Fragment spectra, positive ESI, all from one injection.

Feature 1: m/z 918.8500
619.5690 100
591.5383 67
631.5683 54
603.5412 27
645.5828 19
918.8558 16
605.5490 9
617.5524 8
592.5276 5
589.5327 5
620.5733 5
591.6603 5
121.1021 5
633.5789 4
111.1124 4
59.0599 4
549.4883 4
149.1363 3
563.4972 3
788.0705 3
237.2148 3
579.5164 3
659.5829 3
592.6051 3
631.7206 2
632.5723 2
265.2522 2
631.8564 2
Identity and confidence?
The ion is C58H112NO6+. This scan alone may not settle the call. Eluted at 11.5 min.

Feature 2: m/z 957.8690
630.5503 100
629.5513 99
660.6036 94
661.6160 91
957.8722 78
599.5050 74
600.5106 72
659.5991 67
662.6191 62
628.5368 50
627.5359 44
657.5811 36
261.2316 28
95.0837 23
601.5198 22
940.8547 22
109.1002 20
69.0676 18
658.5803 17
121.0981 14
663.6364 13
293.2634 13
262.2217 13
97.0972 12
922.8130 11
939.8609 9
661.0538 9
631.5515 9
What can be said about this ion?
The ion is C61H114NO6+. What was isolated is the M+1 isotope of that ion. Eluted at 11.5 min.

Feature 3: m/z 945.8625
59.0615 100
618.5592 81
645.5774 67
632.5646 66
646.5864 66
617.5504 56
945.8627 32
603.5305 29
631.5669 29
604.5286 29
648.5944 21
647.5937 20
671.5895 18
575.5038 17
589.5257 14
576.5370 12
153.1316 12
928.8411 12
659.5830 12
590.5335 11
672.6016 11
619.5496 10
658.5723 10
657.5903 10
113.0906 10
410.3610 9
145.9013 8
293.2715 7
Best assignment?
Ion formula probably C59H113N2O6+. This ion alone may not settle the call. Eluted at 11.5 min.
Peak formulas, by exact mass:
410.3610 = C25H48NO3+
575.5038 = C37H67O4+
590.5335 = C34H72NO6+
603.5305 = C34H71N2O6+
604.5286 = C38H70NO4+
617.5504 = C40H73O4+
618.5592 = C40H74O4+•
619.5496 = C39H73NO4+•
631.5669 = C41H75O4+
657.5903 = C42H77N2O3+
659.5830 = C42H77NO4+•
671.5895 = C39H79N2O6+
945.8627 = C59H113N2O6+ (precursor)

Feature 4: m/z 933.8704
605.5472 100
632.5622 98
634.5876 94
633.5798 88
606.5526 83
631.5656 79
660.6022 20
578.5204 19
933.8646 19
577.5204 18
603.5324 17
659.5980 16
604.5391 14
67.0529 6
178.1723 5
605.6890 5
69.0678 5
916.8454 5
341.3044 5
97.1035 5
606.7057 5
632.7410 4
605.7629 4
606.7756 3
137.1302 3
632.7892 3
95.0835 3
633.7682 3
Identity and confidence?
The ion is C59H114NO6+. Likely class: Glycerolipids. What was isolated is the M+1 isotope of that ion. Eluted at 11.7 min.

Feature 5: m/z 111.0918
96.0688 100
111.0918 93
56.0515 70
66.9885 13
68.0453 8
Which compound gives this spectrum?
The ion is C6H11N2+. Likely class: Azoles. This scan alone may not settle the call. Eluted at 11.6 min.

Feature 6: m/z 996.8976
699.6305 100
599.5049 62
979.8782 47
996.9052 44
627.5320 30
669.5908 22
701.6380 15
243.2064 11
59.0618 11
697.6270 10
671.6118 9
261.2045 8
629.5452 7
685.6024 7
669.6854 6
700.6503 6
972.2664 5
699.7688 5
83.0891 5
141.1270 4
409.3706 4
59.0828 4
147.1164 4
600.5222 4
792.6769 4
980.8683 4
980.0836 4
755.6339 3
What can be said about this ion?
The ion is C64H118NO6+. Eluted at 11.6 min.

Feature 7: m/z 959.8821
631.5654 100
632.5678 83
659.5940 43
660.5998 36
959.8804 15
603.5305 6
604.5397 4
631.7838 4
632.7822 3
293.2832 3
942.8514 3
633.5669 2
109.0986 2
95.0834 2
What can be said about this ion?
Ion formula probably C61H116NO6+. Eluted at 11.6 min.

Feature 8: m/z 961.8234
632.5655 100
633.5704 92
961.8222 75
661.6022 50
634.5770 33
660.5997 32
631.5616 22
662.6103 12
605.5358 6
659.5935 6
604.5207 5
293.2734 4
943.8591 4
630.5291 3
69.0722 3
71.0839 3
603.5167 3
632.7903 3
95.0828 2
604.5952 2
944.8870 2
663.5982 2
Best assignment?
The ion is C61H110NaO6+. This ion alone may not settle the call. Eluted at 11.6 min.

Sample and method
Organism or sample type: Arabidopsis thaliana
Study design: Arabidopsis lines carrying introduced genes (lines 111 and 133) are compared with wild-type control plants by untargeted metabolomics and lipidomics.
This injection: method: Q-TOF positive MS/MS; genotype: transgenic line 133 (introduced gene)
Dataset: Metabolomics Workbench ST000320 - GNPS - Single treatment gene impact on Arabidopsis metabolites
Keywords: Metabolomics Workbench, ST000320, Metabolomics
